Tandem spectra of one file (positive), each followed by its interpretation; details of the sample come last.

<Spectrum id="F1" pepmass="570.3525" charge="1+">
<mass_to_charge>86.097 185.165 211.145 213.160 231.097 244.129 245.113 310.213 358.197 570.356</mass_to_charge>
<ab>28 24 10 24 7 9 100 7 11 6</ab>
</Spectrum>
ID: Tentative composition C27H48N5O8+. This spectrum alone may not be enough to confirm it. Estimated probability 0.71. Elutes at 2.5 min.
Fragment ions: 570.356 C27H48N5O8+ (precursor); 358.197 C16H28N3O6+; 310.213 C16H28N3O3+; 245.113 C10H17N2O5+; 244.129 C10H18N3O4+; 231.097 C9H15N2O5+; 213.160 C11H21N2O2+; 211.145 C11H19N2O2+; 185.165 C10H21N2O+; 86.097 C5H12N+

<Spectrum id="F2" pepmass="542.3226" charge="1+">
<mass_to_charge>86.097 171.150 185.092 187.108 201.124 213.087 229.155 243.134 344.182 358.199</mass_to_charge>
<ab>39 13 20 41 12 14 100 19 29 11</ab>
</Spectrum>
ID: Fragments with one fitting formula: 171.150 C9H19N2O+, 86.097 C5H12N+. Ranked ion formulas (unconfirmed): C30H44N3O6+ (89% of fragment height). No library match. Elutes at 2.4 min.

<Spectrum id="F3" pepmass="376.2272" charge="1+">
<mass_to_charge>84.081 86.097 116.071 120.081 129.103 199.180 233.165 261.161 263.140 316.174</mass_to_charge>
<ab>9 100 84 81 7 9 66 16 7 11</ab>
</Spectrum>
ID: Fragments with one fitting formula: 129.103 C6H13N2O+, 120.081 C8H10N+, 116.071 C5H10NO2+, 86.097 C5H12N+, 84.081 C5H10N+. Ranked ion formulas (unconfirmed): C17H34N3O4S+ (81% of fragment height). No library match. Elutes at 2.3 min.

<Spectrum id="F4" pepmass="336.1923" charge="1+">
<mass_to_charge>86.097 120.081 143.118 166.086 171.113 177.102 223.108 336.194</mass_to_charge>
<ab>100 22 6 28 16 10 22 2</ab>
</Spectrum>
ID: [M+H]+ of C17H25N3O4; a weak lead is Ile-Gly-Phe, CCC(C)C(N)C(=O)NCC(=O)NC(Cc1ccccc1)C(=O)O or something close to it. Class: Polypeptides. Estimated probability 0.61. Elutes at 2.5 min.
Fragment ions: 336.194 C17H26N3O4+ (precursor); 223.108 C11H15N2O3+ (C6H11NO lost); 177.102 C10H13N2O+ (C7H13NO3 lost); 171.113 C8H15N2O2+ (C9H11NO2 lost); 166.086 C9H12NO2+ (C8H14N2O2 lost); 143.118 C7H15N2O+ (C10H11NO3 lost); 120.081 C8H10N+; 86.097 C5H12N+
Possible structures for C17H25N3O4 [M+H]+ (probability): Ile-Gly-Phe, CCC(C)C(N)C(=O)NCC(=O)NC(Cc1ccccc1)C(=O)O (0.61); Leu-Gly-Phe, CC(C)CC(N)C(=O)NCC(=O)NC(Cc1ccccc1)C(=O)O (0.15); not listed (0.24)

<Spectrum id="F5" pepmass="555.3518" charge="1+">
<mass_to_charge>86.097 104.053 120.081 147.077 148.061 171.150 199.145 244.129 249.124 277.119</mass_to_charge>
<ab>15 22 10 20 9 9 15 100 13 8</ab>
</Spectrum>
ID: Tentative composition C26H47N6O7+. Another ion of the same compound would help confirm this. Estimated probability 0.68. Elutes at 2.1 min.
Fragment ions: 249.124 C13H17N2O3+; 244.129 C10H18N3O4+; 199.145 C10H19N2O2+; 171.150 C9H19N2O+; 148.061 C5H10NO4+; 147.077 C5H11N2O3+; 120.081 C8H10N+; 86.097 C5H12N+

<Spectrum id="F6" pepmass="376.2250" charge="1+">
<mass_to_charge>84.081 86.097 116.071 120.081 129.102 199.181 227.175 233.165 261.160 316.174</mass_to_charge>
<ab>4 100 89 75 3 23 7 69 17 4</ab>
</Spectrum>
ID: [M+H]+ of C20H29N3O4; a weak lead is Leu-Phe-Pro, CC(C)CC(N)C(=O)NC(Cc1ccccc1)C(=O)N1CCCC1C(=O)O or something close to it. Class: Carboxylic acids and derivatives. Estimated probability 0.52. Elutes at 2.3 min.
Fragment ions: 261.160 C15H21N2O2+ (C5H9NO2 lost); 233.165 C14H21N2O+ (C6H9NO3 lost); 227.175 C12H23N2O2+ (C8H7NO2 lost); 199.181 C11H23N2O+ (C9H7NO3 lost); 120.081 C8H10N+; 116.071 C5H10NO2+; 86.097 C5H12N+; 84.081 C5H10N+
Possible structures for C20H29N3O4 [M+H]+ (probability): Leu-Phe-Pro, CC(C)CC(N)C(=O)NC(Cc1ccccc1)C(=O)N1CCCC1C(=O)O (0.25); Ile-Phe-Pro, CCC(C)C(N)C(=O)NC(Cc1ccccc1)C(=O)N1CCCC1C(=O)O (0.09); Phe-Leu-Pro, CC(C)CC(NC(=O)C(N)Cc1ccccc1)C(=O)N1CCCC1C(=O)O (0.04); Phe-Ile-Pro, CCC(C)C(NC(=O)C(N)Cc1ccccc1)C(=O)N1CCCC1C(=O)O (0.04); not listed (0.58)

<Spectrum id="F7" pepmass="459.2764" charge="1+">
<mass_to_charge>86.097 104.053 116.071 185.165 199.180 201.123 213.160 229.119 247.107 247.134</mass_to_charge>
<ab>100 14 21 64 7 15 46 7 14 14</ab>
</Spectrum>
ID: Fragments with one fitting formula: 116.071 C5H10NO2+, 86.097 C5H12N+. Formula: undetermined. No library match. Elutes at 2.4 min.

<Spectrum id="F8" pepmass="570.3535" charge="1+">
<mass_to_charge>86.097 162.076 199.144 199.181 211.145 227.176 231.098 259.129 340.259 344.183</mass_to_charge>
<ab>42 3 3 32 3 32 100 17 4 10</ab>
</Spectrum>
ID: Tentative composition C27H48N5O8+. Estimated probability 0.58. Elutes at 2.6 min.
Fragment ions: 344.183 C15H26N3O6+; 259.129 C11H19N2O5+; 231.098 C9H15N2O5+; 227.176 C12H23N2O2+; 199.181 C11H23N2O+; 86.097 C5H12N+

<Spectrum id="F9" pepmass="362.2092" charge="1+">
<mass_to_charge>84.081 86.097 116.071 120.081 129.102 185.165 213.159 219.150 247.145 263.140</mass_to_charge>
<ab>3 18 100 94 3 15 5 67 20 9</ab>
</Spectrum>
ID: [M+H]+ of C19H27N3O4; a weak lead is Phe-Val-Pro, CC(C)C(NC(=O)C(N)Cc1ccccc1)C(=O)N1CCCC1C(=O)O or something close to it. Class: Carboxylic acids and derivatives. Estimated probability 0.51. Elutes at 2.2 min.
Fragment ions: 263.140 C14H19N2O3+ (C5H9NO lost); 247.145 C14H19N2O2+ (C5H9NO2 lost); 219.150 C13H19N2O+ (C6H9NO3 lost); 213.159 C11H21N2O2+ (C8H7NO2 lost); 185.165 C10H21N2O+ (C9H7NO3 lost); 120.081 C8H10N+; 116.071 C5H10NO2+; 86.097 C5H12N+
Possible structures for C19H27N3O4 [M+H]+ (probability): Phe-Val-Pro, CC(C)C(NC(=O)C(N)Cc1ccccc1)C(=O)N1CCCC1C(=O)O (0.09); Val-Phe-Pro, CC(C)C(N)C(=O)NC(Cc1ccccc1)C(=O)N1CCCC1C(=O)O (0.07); not listed (0.84)

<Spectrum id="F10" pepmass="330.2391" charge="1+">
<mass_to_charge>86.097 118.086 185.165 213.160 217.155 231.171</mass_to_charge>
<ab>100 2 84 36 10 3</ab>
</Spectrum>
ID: [M+H]+ of C16H31N3O4; a weak lead is Ile-Val-Val, CCC(C)C(N)C(=O)NC(C(=O)NC(C(=O)O)C(C)C)C(C)C or something close to it. Class: Polypeptides. Estimated probability 0.52. Elutes at 2.1 min.
Fragment ions: 217.155 C10H21N2O3+ (C6H11NO lost); 213.160 C11H21N2O2+ (C5H11NO2 lost); 185.165 C10H21N2O+ (C6H11NO3 lost); 86.097 C5H12N+
Possible structures for C16H31N3O4 [M+H]+ (probability): Ile-Val-Val, CCC(C)C(N)C(=O)NC(C(=O)NC(C(=O)O)C(C)C)C(C)C (0.22); Leu-Val-Val, CC(C)CC(N)C(=O)NC(C(=O)NC(C(=O)O)C(C)C)C(C)C (0.19); Val-Leu-Val, CC(C)CC(NC(=O)C(N)C(C)C)C(=O)NC(C(=O)O)C(C)C (0.03); not listed (0.56)

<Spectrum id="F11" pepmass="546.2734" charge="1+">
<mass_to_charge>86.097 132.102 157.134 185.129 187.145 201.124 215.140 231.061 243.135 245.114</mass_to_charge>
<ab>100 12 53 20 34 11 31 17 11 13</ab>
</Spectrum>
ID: Fragments with one fitting formula: 157.134 C8H17N2O+, 132.102 C6H14NO2+, 86.097 C5H12N+. Formula: undetermined. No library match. Elutes at 2.3 min.

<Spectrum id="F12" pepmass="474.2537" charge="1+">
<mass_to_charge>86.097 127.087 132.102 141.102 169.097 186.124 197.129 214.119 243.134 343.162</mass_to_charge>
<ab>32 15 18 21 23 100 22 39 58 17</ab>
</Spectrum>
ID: Fragments with one fitting formula: 169.097 C8H13N2O2+, 141.102 C7H13N2O+, 132.102 C6H14NO2+, 127.087 C6H11N2O+, 86.097 C5H12N+. Formula: undetermined. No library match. Elutes at 2.2 min.

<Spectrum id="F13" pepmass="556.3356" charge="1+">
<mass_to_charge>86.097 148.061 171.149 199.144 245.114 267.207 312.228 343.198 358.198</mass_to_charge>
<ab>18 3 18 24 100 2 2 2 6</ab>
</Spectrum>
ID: Likely formula C26H45N5O8 ([M+H]+, ion C26H46N5O8+). Class: Polypeptides. Estimated probability 0.79. Elutes at 2.2 min.
Fragment ions: 358.198 C16H28N3O6+ (C10H18N2O2 lost); 245.114 C10H17N2O5+; 199.144 C10H19N2O2+; 171.149 C9H19N2O+; 86.097 C5H12N+

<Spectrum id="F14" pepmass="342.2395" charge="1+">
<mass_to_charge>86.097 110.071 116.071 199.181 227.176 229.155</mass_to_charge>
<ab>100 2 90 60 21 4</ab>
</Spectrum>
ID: [M+H]+ of C17H31N3O4; a weak lead is Ile-Ile-Pro, CCC(C)C(N)C(=O)NC(C(=O)N1CCCC1C(=O)O)C(C)CC or something close to it. Class: Carboxylic acids and derivatives. Estimated probability 0.53. Elutes at 2.1 min.
Fragment ions: 227.176 C12H23N2O2+ (C5H9NO2 lost); 199.181 C11H23N2O+ (C6H9NO3 lost); 116.071 C5H10NO2+; 86.097 C5H12N+
Possible structures for C17H31N3O4 [M+H]+ (probability): Ile-Ile-Pro, CCC(C)C(N)C(=O)NC(C(=O)N1CCCC1C(=O)O)C(C)CC (0.25); Ile-Leu-Pro, CCC(C)C(N)C(=O)NC(CC(C)C)C(=O)N1CCCC1C(=O)O (0.08); Leu-Ile-Pro, CCC(C)C(NC(=O)C(N)CC(C)C)C(=O)N1CCCC1C(=O)O (0.05); Leu-Leu-Pro, CC(C)CC(N)C(=O)NC(CC(C)C)C(=O)N1CCCC1C(=O)O (0.05); not listed (0.57)

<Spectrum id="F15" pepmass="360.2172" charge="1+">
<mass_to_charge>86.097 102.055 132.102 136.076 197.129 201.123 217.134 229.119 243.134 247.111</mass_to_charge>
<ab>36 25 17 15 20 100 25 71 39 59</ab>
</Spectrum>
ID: Tentative composition C21H30NO4+. This spectrum alone may not be enough to confirm it. Much of the strong signal is not assigned to this ion. Elutes at 2.1 min.

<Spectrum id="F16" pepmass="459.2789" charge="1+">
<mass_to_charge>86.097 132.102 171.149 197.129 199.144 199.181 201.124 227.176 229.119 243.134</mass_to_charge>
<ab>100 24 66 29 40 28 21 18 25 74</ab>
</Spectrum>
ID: Fragments with one fitting formula: 171.149 C9H19N2O+, 132.102 C6H14NO2+, 86.097 C5H12N+. Formula: undetermined. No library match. Elutes at 2.4 min.

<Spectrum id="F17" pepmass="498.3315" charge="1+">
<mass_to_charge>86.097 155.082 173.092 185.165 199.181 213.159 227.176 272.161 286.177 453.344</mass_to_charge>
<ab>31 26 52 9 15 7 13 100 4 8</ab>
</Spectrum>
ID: Tentative composition C24H44N5O6+. Estimated probability 0.62. Elutes at 2.5 min.
Fragment ions: 286.177 C13H24N3O4+; 272.161 C12H22N3O4+; 227.176 C12H23N2O2+; 213.159 C11H21N2O2+; 199.181 C11H23N2O+; 185.165 C10H21N2O+; 173.092 C7H13N2O3+; 155.082 C7H11N2O2+; 86.097 C5H12N+

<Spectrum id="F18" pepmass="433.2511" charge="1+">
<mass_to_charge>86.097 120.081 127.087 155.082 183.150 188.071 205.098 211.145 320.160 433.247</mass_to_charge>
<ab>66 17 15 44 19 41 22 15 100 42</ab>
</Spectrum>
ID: Fragments with one fitting formula: 155.082 C7H11N2O2+, 127.087 C6H11N2O+, 120.081 C8H10N+, 86.097 C5H12N+. Formula: undetermined. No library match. Elutes at 2.6 min.

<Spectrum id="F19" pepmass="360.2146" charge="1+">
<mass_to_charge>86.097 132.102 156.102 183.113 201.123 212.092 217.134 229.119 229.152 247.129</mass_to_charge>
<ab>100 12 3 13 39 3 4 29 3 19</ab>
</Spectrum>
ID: [M+H]+ of C16H29N3O6; a weak lead is Leu-Asp-Ile, CCC(C)C(NC(=O)C(CC(=O)O)NC(=O)C(N)CC(C)C)C(=O)O or something close to it. Estimated probability 0.51. Elutes at 2.3 min.
Fragment ions: 247.129 C10H19N2O5+ (C6H11NO lost); 229.119 C10H17N2O4+ (C6H13NO2 lost); 217.134 C13H17N2O+ (C3H13NO5 lost); 201.123 C9H17N2O3+ (C7H13NO3 lost); 183.113 C9H15N2O2+ (C7H15NO4 lost); 132.102 C6H14NO2+; 86.097 C5H12N+
Possible structures for C16H29N3O6 [M+H]+ (probability): Ile-Asp-Ile, CCC(C)C(N)C(=O)NC(CC(=O)O)C(=O)NC(C(=O)O)C(C)CC (0.13); Leu-Asp-Ile, CCC(C)C(NC(=O)C(CC(=O)O)NC(=O)C(N)CC(C)C)C(=O)O (0.08); Ile-Asp-Leu, CCC(C)C(N)C(=O)NC(CC(=O)O)C(=O)NC(CC(C)C)C(=O)O (0.06); Leu-Asp-Leu, CC(C)CC(N)C(=O)NC(CC(=O)O)C(=O)NC(CC(C)C)C(=O)O (0.06); not listed (0.67)

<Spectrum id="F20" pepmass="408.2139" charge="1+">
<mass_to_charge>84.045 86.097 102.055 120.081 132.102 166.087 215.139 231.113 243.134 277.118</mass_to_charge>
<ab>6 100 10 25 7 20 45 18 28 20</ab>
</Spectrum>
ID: [M+H]+ of C20H29N3O6; a weak lead is Ile-Glu-Phe, CCC(C)C(N)C(=O)NC(CCC(=O)O)C(=O)NC(Cc1ccccc1)C(=O)O or something close to it. Estimated probability 0.53. Elutes at 2.5 min.
Fragment ions: 277.118 C14H17N2O4+ (C6H13NO2 lost); 243.134 C11H19N2O4+ (C9H11NO2 lost); 231.113 C13H15N2O2+ (C7H15NO4 lost); 215.139 C10H19N2O3+ (C10H11NO3 lost); 166.087 C9H12NO2+; 132.102 C6H14NO2+; 120.081 C8H10N+; 102.055 C4H8NO2+; 86.097 C5H12N+; 84.045 C4H6NO+
Possible structures for C20H29N3O6 [M+H]+ (probability): Ile-Glu-Phe, CCC(C)C(N)C(=O)NC(CCC(=O)O)C(=O)NC(Cc1ccccc1)C(=O)O (0.34); Leu-Glu-Phe, CC(C)CC(N)C(=O)NC(CCC(=O)O)C(=O)NC(Cc1ccccc1)C(=O)O (0.09); Glu-Ile-Phe, CCC(C)C(NC(=O)C(N)CCC(=O)O)C(=O)NC(Cc1ccccc1)C(=O)O (0.04); not listed (0.53)

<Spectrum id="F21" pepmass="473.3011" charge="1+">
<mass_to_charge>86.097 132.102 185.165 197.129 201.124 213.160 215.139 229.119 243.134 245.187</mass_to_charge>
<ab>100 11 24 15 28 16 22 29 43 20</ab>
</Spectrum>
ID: Ranked ion formulas (unconfirmed): C27H41N2O5+ (90% of fragment height). Under C27H41N2O5+: fragment formulas: 245.187 C12H25N2O3+, 243.134 C11H19N2O4+, 229.119 C10H17N2O4+, 215.139 C10H19N2O3+, 213.160 C11H21N2O2+, 201.124 C9H17N2O3+, 197.129 C10H17N2O2+, 185.165 C10H21N2O+, 132.102 C6H14NO2+, 86.097 C5H12N+. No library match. Elutes at 2.6 min.

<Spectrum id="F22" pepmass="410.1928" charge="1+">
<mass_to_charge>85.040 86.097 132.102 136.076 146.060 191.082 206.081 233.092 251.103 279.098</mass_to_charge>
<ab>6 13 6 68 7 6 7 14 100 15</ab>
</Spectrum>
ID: [M+H]+ of C19H27N3O7; a weak lead is Asp-Tyr-Ile, CCC(C)C(NC(=O)C(Cc1ccc(O)cc1)NC(=O)C(N)CC(=O)O)C(=O)O or something close to it. Class: Polypeptides. Estimated probability 0.52. Elutes at 2.2 min.
Fragment ions: 279.098 C13H15N2O5+ (C6H13NO2 lost); 251.103 C12H15N2O4+ (C7H13NO3 lost); 233.092 C12H13N2O3+ (C7H15NO4 lost); 206.081 C11H12NO3+; 191.082 C10H11N2O2+; 146.060 C9H8NO+; 136.076 C8H10NO+; 132.102 C6H14NO2+; 86.097 C5H12N+; 85.040 C3H5N2O+
Possible structures for C19H27N3O7 [M+H]+ (probability): Asp-Tyr-Leu, CC(C)CC(NC(=O)C(Cc1ccc(O)cc1)NC(=O)C(N)CC(=O)O)C(=O)O (0.27); Asp-Tyr-Ile, CCC(C)C(NC(=O)C(Cc1ccc(O)cc1)NC(=O)C(N)CC(=O)O)C(=O)O (0.17); not listed (0.56)

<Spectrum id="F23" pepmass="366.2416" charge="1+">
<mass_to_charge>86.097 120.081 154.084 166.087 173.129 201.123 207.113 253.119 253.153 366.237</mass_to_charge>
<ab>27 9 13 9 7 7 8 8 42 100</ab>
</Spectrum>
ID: Fragments with one fitting formula: 173.129 C8H17N2O2+, 120.081 C8H10N+, 86.097 C5H12N+. Formula: undetermined. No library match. Elutes at 2.5 min.

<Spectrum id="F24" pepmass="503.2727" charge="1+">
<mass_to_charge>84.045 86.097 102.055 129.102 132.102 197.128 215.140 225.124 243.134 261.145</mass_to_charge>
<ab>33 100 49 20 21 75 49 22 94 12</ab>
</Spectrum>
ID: [M+H]+ of C22H38N4O9; a weak lead is CC(C)CC(N)C(=O)NC(CCC(=O)O)C(=O)NC(CCC(=O)O)C(=O)NC(CC(C)C)C(=O)O or something close to it. Class: Polypeptides. Estimated probability 0.52. Elutes at 2.6 min.
Fragment ions: 261.145 C11H21N2O5+; 243.134 C11H19N2O4+; 225.124 C11H17N2O3+; 215.140 C10H19N2O3+; 197.128 C10H17N2O2+; 132.102 C6H14NO2+; 129.102 C6H13N2O+; 102.055 C4H8NO2+; 86.097 C5H12N+; 84.045 C4H6NO+
Possible structures for C22H38N4O9 [M+H]+ (probability): CC(C)CC(N)C(=O)NC(CCC(=O)O)C(=O)NC(CCC(=O)O)C(=O)NC(CC(C)C)C(=O)O (0.34); not listed (0.66)

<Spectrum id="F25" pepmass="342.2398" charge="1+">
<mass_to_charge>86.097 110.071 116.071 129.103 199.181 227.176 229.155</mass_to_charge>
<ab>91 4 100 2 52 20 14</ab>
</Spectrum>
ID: [M+H]+ of C17H31N3O4; a weak lead is Ile-Ile-Pro, CCC(C)C(N)C(=O)NC(C(=O)N1CCCC1C(=O)O)C(C)CC or something close to it. Class: Carboxylic acids and derivatives. Estimated probability 0.52. Elutes at 2.2 min.
Fragment ions: 229.155 C11H21N2O3+ (C6H11NO lost); 227.176 C12H23N2O2+ (C5H9NO2 lost); 199.181 C11H23N2O+ (C6H9NO3 lost); 116.071 C5H10NO2+; 110.071 C5H8N3+; 86.097 C5H12N+
Possible structures for C17H31N3O4 [M+H]+ (probability): Ile-Ile-Pro, CCC(C)C(N)C(=O)NC(C(=O)N1CCCC1C(=O)O)C(C)CC (0.25); Ile-Leu-Pro, CCC(C)C(N)C(=O)NC(CC(C)C)C(=O)N1CCCC1C(=O)O (0.08); Leu-Ile-Pro, CCC(C)C(NC(=O)C(N)CC(C)C)C(=O)N1CCCC1C(=O)O (0.05); Leu-Leu-Pro, CC(C)CC(N)C(=O)NC(CC(C)C)C(=O)N1CCCC1C(=O)O (0.05); not listed (0.57)

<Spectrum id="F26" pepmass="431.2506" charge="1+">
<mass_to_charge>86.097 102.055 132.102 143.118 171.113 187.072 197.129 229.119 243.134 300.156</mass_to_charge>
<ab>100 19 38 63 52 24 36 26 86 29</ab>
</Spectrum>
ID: Likely formula C19H34N4O7 ([M+H]+, ion C19H35N4O7+). Estimated probability 0.90. Elutes at 2.2 min.
Fragment ions: 300.156 C13H22N3O5+ (C6H13NO2 lost); 243.134 C11H19N2O4+ (C8H16N2O3 lost); 229.119 C10H17N2O4+; 197.129 C10H17N2O2+; 187.072 C7H11N2O4+; 171.113 C8H15N2O2+; 143.118 C7H15N2O+; 132.102 C6H14NO2+; 102.055 C4H8NO2+; 86.097 C5H12N+

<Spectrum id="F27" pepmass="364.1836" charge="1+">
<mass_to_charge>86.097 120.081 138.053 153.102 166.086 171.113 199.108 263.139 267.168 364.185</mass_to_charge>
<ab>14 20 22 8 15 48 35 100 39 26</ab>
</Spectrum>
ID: Fragments with one fitting formula: 171.113 C8H15N2O2+, 153.102 C8H13N2O+, 120.081 C8H10N+, 86.097 C5H12N+. Formula: undetermined. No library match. Elutes at 2.1 min.

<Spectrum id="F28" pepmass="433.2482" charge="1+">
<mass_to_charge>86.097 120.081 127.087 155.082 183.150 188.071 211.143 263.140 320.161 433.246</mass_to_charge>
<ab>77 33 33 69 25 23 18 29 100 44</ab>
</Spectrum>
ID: Fragments with one fitting formula: 155.082 C7H11N2O2+, 127.087 C6H11N2O+, 120.081 C8H10N+, 86.097 C5H12N+. Formula: undetermined. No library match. Elutes at 2.7 min.

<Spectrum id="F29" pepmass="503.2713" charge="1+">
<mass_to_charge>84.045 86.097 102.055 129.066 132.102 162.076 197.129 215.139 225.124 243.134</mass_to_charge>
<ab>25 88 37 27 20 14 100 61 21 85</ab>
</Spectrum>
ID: [M+H]+ of C22H38N4O9; a weak lead is CC(C)CC(N)C(=O)NC(CCC(=O)O)C(=O)NC(CCC(=O)O)C(=O)NC(CC(C)C)C(=O)O or something close to it. Class: Polypeptides. Estimated probability 0.52. Elutes at 2.5 min.
Fragment ions: 243.134 C11H19N2O4+; 225.124 C11H17N2O3+; 215.139 C10H19N2O3+; 197.129 C10H17N2O2+; 162.076 C6H12NO4+; 132.102 C6H14NO2+; 129.066 C5H9N2O2+; 102.055 C4H8NO2+; 86.097 C5H12N+; 84.045 C4H6NO+
Possible structures for C22H38N4O9 [M+H]+ (probability): CC(C)CC(N)C(=O)NC(CCC(=O)O)C(=O)NC(CCC(=O)O)C(=O)NC(CC(C)C)C(=O)O (0.34); not listed (0.66)

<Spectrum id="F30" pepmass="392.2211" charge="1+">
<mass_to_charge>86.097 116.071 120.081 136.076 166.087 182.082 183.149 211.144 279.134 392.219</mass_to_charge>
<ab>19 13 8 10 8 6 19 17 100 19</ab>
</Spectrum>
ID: Likely formula C20H29N3O5 ([M+H]+, ion C20H30N3O5+). Estimated probability 0.74. Elutes at 2.1 min.
Fragment ions: 392.219 C20H30N3O5+ (precursor); 279.134 C14H19N2O4+ (C6H11NO lost); 211.144 C11H19N2O2+ (C9H11NO3 lost); 183.149 C10H19N2O+; 182.082 C9H12NO3+; 166.087 C9H12NO2+; 136.076 C8H10NO+; 120.081 C8H10N+; 116.071 C5H10NO2+; 86.097 C5H12N+

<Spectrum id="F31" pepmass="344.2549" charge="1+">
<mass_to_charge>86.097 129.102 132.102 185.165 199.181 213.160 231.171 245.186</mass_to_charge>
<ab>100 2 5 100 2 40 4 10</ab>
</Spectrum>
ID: [M+H]+ of C17H33N3O4; a weak lead is Val-Leu-Ile, CCC(C)C(NC(=O)C(CC(C)C)NC(=O)C(N)C(C)C)C(=O)O or something close to it. Class: Polypeptides. Estimated probability 0.51. Elutes at 2.5 min.
Fragment ions: 245.186 C12H25N2O3+ (C5H9NO lost); 231.171 C11H23N2O3+ (C6H11NO lost); 213.160 C11H21N2O2+ (C6H13NO2 lost); 185.165 C10H21N2O+ (C7H13NO3 lost); 132.102 C6H14NO2+; 86.097 C5H12N+

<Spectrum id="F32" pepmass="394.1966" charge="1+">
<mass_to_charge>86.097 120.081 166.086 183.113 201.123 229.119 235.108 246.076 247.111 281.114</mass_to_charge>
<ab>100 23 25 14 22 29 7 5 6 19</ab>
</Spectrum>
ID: Likely formula C19H27N3O6 ([M+H]+, ion C19H28N3O6+). Estimated probability 1.00. Elutes at 2.5 min.
Fragment ions: 281.114 C13H17N2O5+ (C6H11NO lost); 246.076 C13H12NO4+ (C6H16N2O2 lost); 235.108 C12H15N2O3+ (C7H13NO3 lost); 229.119 C10H17N2O4+ (C9H11NO2 lost); 201.123 C9H17N2O3+ (C10H11NO3 lost); 183.113 C9H15N2O2+; 166.086 C9H12NO2+; 120.081 C8H10N+; 86.097 C5H12N+
Possible structures for C19H27N3O6 [M+H]+ (probability): Ile-Asp-Phe, CCC(C)C(N)C(=O)NC(CC(=O)O)C(=O)NC(Cc1ccccc1)C(=O)O (0.30); Leu-Asp-Phe, CC(C)CC(N)C(=O)NC(CC(=O)O)C(=O)NC(Cc1ccccc1)C(=O)O (0.12); not listed (0.58)

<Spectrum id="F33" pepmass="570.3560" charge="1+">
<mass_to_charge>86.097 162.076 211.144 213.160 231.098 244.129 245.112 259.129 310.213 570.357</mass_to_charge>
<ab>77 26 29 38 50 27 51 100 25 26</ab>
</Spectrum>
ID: Fragments with one fitting formula: 162.076 C6H12NO4+, 86.097 C5H12N+. Formula: undetermined. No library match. Elutes at 2.6 min.

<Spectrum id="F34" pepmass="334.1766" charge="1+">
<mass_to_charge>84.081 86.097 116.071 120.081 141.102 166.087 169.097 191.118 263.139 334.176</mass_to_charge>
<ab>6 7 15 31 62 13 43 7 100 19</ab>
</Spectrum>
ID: [M+H]+ of C17H23N3O4; probably Ala-Pro-Phe, CC(N)C(=O)N1CCCC1C(=O)NC(Cc1ccccc1)C(=O)O or a near isomer. Estimated probability 0.74. Elutes at 2.1 min.
Fragment ions: 334.176 C17H24N3O4+ (precursor); 263.139 C14H19N2O3+ (C3H5NO lost); 191.118 C11H15N2O+ (C6H9NO3 lost); 169.097 C8H13N2O2+ (C9H11NO2 lost); 166.087 C9H12NO2+ (C8H12N2O2 lost); 141.102 C7H13N2O+ (C10H11NO3 lost); 120.081 C8H10N+; 116.071 C5H10NO2+; 86.097 C5H12N+; 84.081 C5H10N+
Possible structures for C17H23N3O4 [M+H]+ (probability): Ala-Pro-Phe, CC(N)C(=O)N1CCCC1C(=O)NC(Cc1ccccc1)C(=O)O (0.74); not listed (0.26)

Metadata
Organism or sample type: Bacillus subtilis
Mass spectrometer: Q Exactive
Data set: Bacillus-Fungus interaction IV
